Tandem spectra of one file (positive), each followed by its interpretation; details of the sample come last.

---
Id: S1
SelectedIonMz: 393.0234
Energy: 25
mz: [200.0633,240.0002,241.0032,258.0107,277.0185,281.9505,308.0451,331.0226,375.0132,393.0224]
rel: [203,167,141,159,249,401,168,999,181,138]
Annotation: Precursor loses H2O to 375.0132.

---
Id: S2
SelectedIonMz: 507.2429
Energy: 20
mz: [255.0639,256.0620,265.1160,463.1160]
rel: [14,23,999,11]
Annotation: Best ion formula, uncertain: C22H36N4NaO8+. This scan alone may not settle the call. (p = 0.78).
Assigned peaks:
- 265.1160 = C11H18N2NaO4+

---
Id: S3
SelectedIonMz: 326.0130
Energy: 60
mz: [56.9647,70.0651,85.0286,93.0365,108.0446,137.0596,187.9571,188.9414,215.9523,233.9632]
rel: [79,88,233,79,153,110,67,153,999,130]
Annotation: Small ions: 108.0446 C6H6NO+, 85.0286 C4H5O2+, 70.0651 C4H8N+.

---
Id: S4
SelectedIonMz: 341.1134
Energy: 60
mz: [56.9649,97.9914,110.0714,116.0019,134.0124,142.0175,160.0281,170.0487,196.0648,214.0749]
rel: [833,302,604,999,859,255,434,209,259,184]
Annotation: Probably not a sample metabolite as such: calcium adduct ion, CaC12H21N4O5+. (p = 0.51).

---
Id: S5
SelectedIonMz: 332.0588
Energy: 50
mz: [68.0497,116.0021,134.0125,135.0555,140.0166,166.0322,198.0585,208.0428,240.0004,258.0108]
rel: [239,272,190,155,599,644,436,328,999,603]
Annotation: Small ions: 68.0497 C4H6N+.

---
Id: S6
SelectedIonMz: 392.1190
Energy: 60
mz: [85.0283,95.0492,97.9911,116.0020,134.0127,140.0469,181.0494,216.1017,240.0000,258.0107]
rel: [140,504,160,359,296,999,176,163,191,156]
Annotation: Best ion formula, uncertain: C15H22NO11+. (p = 0.56).
Assigned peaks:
- 240.0000 = C5H6NO10+ loss of C10H16O
- 216.1017 = C13H14NO2+ loss of C2H8O9
- 181.0494 = C9H9O4+
- 140.0469 = C7H8O3+•
- 95.0492 = C6H7O+
- 85.0283 = C4H5O2+

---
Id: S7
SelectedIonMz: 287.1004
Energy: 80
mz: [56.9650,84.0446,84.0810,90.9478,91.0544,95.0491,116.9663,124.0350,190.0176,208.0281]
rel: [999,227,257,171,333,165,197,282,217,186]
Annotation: Small ions: 95.0491 C6H7O+, 91.0544 C7H7+, 84.0810 C5H10N+, 84.0446 C4H6NO+. Commonly read as 91.0544 (benzyl or tropylium), 84.0810 (lysine or pipecolate immonium), 84.0446 (glutamate or glutamine fragment), though other structures fit.

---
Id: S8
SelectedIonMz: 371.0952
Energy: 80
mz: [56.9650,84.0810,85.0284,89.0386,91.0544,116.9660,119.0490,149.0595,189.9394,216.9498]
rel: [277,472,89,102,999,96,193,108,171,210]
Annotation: Small ions: 119.0490 C8H7O+, 91.0544 C7H7+, 89.0386 C7H5+, 85.0284 C4H5O2+, 84.0810 C5H10N+. Commonly read as 91.0544 (benzyl or tropylium), 84.0810 (lysine or pipecolate immonium), though other structures fit.

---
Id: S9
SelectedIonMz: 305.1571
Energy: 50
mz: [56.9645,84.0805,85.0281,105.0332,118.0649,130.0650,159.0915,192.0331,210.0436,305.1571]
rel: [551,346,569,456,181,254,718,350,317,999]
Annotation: Small ions: 118.0649 C8H8N+, 105.0332 C7H5O+, 85.0281 C4H5O2+, 84.0805 C5H10N+. Commonly read as 105.0332 (benzoyl), 84.0805 (lysine or pipecolate immonium), though other structures fit.

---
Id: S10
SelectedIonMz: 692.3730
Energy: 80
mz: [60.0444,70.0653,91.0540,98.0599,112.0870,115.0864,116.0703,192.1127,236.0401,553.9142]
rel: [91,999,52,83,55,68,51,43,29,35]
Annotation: Likely formula C31H49N9O9 ([M+H]+, ion C31H50N9O9+). This scan alone may not settle the call. (p = 0.87).
Assigned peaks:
- 192.1127 = C10H14N3O+
- 116.0703 = C5H10NO2+
- 115.0864 = C5H11N2O+
- 112.0870 = C5H10N3+
- 98.0599 = C5H8NO+
- 91.0540 = C7H7+
- 70.0653 = C4H8N+
- 60.0444 = C2H6NO+

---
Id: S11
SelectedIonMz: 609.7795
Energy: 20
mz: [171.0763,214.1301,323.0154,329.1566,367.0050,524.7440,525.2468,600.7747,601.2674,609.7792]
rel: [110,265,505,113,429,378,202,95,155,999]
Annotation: Small ions: 171.0763 C7H11N2O3+.

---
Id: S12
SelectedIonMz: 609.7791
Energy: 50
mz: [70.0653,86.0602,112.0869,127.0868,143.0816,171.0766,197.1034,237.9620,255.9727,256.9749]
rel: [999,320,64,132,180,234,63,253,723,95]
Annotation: Small ions: 171.0766 C7H11N2O3+, 143.0816 C6H11N2O2+, 127.0868 C6H11N2O+, 112.0869 C5H10N3+, 86.0602 C4H8NO+, 70.0653 C4H8N+. Commonly read as 70.0653 (proline immonium), though other structures fit.

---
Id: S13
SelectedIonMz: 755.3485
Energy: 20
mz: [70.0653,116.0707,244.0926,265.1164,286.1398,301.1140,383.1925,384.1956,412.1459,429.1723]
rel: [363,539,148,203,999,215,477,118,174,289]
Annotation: Small ions: 116.0707 C5H10NO2+, 70.0653 C4H8N+. Commonly read as 70.0653 (proline immonium), though other structures fit.

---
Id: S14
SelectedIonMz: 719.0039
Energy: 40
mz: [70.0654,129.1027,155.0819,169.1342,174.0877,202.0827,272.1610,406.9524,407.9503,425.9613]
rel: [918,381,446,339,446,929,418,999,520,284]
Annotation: Small ions: 174.0877 C6H12N3O3+, 169.1342 C9H17N2O+, 155.0819 C7H11N2O2+, 129.1027 C6H13N2O+, 70.0654 C4H8N+. Commonly read as 70.0654 (proline immonium), though other structures fit.

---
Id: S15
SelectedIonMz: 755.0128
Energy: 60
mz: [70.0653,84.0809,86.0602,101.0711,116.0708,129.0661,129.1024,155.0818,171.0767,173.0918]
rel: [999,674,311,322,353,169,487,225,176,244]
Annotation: Small ions: 171.0767 C7H11N2O3+, 155.0818 C7H11N2O2+, 129.1024 C6H13N2O+, 129.0661 C5H9N2O2+, 116.0708 C5H10NO2+, 101.0711 C4H9N2O+, 86.0602 C4H8NO+, 84.0809 C5H10N+, 70.0653 C4H8N+. Commonly read as 84.0809 (lysine or pipecolate immonium), 70.0653 (proline immonium), though other structures fit.

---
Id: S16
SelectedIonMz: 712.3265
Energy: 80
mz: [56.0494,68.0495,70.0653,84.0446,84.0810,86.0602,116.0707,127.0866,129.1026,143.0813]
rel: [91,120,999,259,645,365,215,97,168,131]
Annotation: Likely formula C29H45N9O12 ([M+H]+, ion C29H46N9O12+). This scan alone may not settle the call. (p = 0.85).
Assigned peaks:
- 143.0813 = C6H11N2O2+
- 129.1026 = C6H13N2O+
- 127.0866 = C6H11N2O+
- 116.0707 = C5H10NO2+
- 86.0602 = C4H8NO+
- 84.0810 = C5H10N+
- 84.0446 = C4H6NO+
- 70.0653 = C4H8N+
- 68.0495 = C4H6N+
- 56.0494 = C3H6N+

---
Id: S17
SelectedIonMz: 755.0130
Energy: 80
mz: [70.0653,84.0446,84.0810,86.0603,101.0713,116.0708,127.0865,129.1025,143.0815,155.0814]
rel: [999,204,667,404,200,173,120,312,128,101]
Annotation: Small ions: 155.0814 C7H11N2O2+, 143.0815 C6H11N2O2+, 129.1025 C6H13N2O+, 127.0865 C6H11N2O+, 116.0708 C5H10NO2+, 101.0713 C4H9N2O+, 86.0603 C4H8NO+, 84.0810 C5H10N+, 84.0446 C4H6NO+, 70.0653 C4H8N+. Commonly read as 84.0810 (lysine or pipecolate immonium), 84.0446 (glutamate or glutamine fragment), 70.0653 (proline immonium), though other structures fit.

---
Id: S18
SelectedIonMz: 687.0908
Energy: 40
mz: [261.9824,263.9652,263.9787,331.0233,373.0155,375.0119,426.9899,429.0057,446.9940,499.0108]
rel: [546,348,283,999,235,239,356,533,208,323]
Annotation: No annotation.

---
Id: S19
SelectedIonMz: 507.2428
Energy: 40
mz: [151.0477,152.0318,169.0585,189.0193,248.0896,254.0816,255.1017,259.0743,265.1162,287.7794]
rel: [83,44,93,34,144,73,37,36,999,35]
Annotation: Best ion formula, uncertain: C22H36N4NaO8+. This scan alone may not settle the call. (p = 0.78).
Assigned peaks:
- 265.1162 = C11H18N2NaO4+
- 254.0816 = C15H12NO3+
- 248.0896 = C11H15NNaO4+
- 169.0585 = C5H10N2NaO3+
- 152.0318 = C5H7NNaO3+
- 151.0477 = C5H8N2NaO2+

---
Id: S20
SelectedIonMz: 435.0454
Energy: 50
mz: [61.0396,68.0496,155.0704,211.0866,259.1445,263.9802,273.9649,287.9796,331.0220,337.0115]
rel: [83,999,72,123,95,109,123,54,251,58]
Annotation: Small ions: 155.0704 C8H11O3+, 68.0496 C4H6N+.

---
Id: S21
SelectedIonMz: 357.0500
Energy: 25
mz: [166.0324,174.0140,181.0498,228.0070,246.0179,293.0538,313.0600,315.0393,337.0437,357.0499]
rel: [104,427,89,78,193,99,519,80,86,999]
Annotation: Precursor loses HF to 337.0437, C2H2O to 315.0393, CO2 to 313.0600, C5H7NO3 to 228.0070.

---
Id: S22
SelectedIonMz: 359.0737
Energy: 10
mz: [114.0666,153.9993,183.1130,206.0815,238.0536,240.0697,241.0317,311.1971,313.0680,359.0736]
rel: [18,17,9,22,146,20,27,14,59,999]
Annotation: [M+H]+ of C14H18N2O5S2; best candidate, uncertain: NC(CSSCC(NC(=O)Cc1ccccc1)C(=O)O)C(=O)O. Likely class: Carboxylic acids and derivatives. (p = 0.57).
Assigned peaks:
- 359.0736 = C14H19N2O5S2+ (precursor)
- 313.0680 = C13H17N2O3S2+ loss of CH2O2
- 241.0317 = C6H13N2O4S2+ loss of C8H6O
- 240.0697 = C11H14NO3S+ loss of C3H5NO2S
- 238.0536 = C11H12NO3S+ loss of C3H7NO2S
- 206.0815 = C11H12NO3+ loss of C3H7NO2S2
- 183.1130 = C9H15N2O2+ loss of C5H4O3S2
- 153.9993 = C3H8NO2S2+
Possible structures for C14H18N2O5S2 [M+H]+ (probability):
- NC(CSSCC(NC(=O)Cc1ccccc1)C(=O)O)C(=O)O 0.57
- not listed 0.43

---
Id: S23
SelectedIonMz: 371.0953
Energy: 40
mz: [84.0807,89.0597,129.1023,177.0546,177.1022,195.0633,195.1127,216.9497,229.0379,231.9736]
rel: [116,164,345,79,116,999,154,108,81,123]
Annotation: Precursor loses C6H8O6 to 195.0633. Small ions: 129.1023 C6H13N2O+, 89.0597 C4H9O2+, 84.0807 C5H10N+. Commonly read as 89.0597 (polyethylene glycol unit), though other structures fit.

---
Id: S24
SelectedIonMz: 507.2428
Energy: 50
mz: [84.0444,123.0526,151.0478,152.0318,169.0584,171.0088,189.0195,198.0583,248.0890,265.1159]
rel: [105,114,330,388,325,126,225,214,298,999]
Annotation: Best ion formula, uncertain: C22H36N4NaO8+. This scan alone may not settle the call. (p = 0.78).
Assigned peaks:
- 265.1159 = C11H18N2NaO4+
- 169.0584 = C5H10N2NaO3+
- 152.0318 = C5H7NNaO3+
- 151.0478 = C5H8N2NaO2+
- 123.0526 = C4H8N2NaO+
- 84.0444 = C4H6NO+

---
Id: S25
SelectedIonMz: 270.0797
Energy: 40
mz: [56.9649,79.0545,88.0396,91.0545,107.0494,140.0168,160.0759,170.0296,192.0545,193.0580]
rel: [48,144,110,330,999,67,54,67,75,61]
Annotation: Best ion formula, uncertain: C12H16NO4S+. (p = 0.59).
Assigned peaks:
- 160.0759 = C10H10NO+ loss of C2H6O3S
- 140.0168 = C6H6NOS+ loss of C6H10O3
- 107.0494 = C7H7O+ loss of C5H9NO3S
- 91.0545 = C7H7+ loss of C5H9NO4S
- 88.0396 = C3H6NO2+ loss of C9H10O2S
- 79.0545 = C6H7+ loss of C6H9NO4S

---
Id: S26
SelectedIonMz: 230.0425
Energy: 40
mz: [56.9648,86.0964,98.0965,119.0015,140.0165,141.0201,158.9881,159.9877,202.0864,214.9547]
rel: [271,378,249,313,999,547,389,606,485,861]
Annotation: No confident match or formula.

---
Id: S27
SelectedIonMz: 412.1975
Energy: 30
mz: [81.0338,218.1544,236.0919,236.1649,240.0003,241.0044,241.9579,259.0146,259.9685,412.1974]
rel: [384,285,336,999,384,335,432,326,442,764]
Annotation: Likely formula C20H29NO8 ([M+H]+, ion C20H30NO8+). Some main peaks are unassigned, so the spectrum may be mixed.

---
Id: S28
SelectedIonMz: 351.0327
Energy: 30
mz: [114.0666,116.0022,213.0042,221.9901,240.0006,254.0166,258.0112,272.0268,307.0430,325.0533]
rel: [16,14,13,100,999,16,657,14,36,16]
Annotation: Unknown.

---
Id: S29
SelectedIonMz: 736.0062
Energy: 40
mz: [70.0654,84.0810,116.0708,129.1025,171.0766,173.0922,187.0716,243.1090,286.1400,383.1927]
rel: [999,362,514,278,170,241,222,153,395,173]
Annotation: Small ions: 173.0922 C7H13N2O3+, 171.0766 C7H11N2O3+, 129.1025 C6H13N2O+, 116.0708 C5H10NO2+, 84.0810 C5H10N+, 70.0654 C4H8N+. Commonly read as 84.0810 (lysine or pipecolate immonium), 70.0654 (proline immonium), though other structures fit.

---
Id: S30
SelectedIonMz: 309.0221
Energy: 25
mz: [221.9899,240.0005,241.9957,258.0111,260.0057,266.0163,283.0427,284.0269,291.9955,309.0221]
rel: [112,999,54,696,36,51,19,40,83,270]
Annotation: Likely metal adduct ion. (p = 0.56).

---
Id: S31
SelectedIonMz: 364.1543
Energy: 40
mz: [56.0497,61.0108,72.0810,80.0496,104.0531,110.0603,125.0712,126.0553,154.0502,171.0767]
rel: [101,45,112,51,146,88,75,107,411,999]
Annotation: Tentatively Asp-Met-Val, CSCCC(NC(=O)C(N)CC(=O)O)C(=O)NC(C(=O)O)C(C)C or a related isomer (C14H25N3O6S, [M+H]+). Likely class: Carboxylic acids and derivatives. (p = 0.51).
Assigned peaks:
- 171.0767 = C7H11N2O3+ loss of C7H15NO3S
- 154.0502 = C7H8NO3+
- 126.0553 = C6H8NO2+
- 125.0712 = C6H9N2O+
- 110.0603 = C6H8NO+
- 104.0531 = C4H10NS+
- 80.0496 = C5H6N+
- 72.0810 = C4H10N+
- 61.0108 = C2H5S+
- 56.0497 = C3H6N+
Possible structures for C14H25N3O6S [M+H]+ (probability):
- Asp-Met-Val, CSCCC(NC(=O)C(N)CC(=O)O)C(=O)NC(C(=O)O)C(C)C 0.31
- not listed 0.69

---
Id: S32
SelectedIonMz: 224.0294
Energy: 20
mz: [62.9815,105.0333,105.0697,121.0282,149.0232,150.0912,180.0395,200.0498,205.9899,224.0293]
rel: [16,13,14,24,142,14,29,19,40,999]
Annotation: Precursor loses CO2 to 180.0395.

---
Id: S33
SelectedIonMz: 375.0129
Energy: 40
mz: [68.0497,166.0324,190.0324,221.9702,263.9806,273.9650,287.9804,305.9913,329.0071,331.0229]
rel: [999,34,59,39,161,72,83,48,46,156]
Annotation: Candidate ion formulas, none certain: C12H11N2O10S+ (score 0.66, explains 89%). Top candidate: [M+H]+ of C12H10N2O10S. If C12H11N2O10S+: fragment formulas: 331.0229 C11H11N2O8S+, 329.0071 C11H9N2O8S+, 305.9913 C9H8NO9S+, 287.9804 C9H6NO8S+, 263.9806 C7H6NO8S+, 190.0324 C10H8NOS+, 68.0497 C4H6N+. Precursor loses CO2 to 331.0229.

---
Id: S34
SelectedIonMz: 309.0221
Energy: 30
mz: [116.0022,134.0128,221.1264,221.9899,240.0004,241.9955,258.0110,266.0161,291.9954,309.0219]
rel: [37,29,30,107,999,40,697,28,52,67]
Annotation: Likely metal adduct ion. (p = 0.56).

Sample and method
Species named by the depositors: Homo sapiens
Title: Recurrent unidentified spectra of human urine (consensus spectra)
